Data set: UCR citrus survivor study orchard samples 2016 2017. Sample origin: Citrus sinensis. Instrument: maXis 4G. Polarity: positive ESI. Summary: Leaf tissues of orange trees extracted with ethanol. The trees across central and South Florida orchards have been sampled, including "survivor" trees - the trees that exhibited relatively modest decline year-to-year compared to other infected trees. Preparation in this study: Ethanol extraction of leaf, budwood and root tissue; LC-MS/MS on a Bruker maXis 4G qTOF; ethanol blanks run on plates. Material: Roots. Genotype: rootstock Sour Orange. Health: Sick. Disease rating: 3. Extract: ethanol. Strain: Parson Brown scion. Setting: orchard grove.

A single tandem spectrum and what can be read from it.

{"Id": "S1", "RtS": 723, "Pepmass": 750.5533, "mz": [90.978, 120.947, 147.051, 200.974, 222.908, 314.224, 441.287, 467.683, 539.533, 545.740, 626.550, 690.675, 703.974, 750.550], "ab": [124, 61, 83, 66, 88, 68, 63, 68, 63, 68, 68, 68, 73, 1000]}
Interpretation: Ion formula probably C41H77NNaO9+. This ion alone may not settle the call.
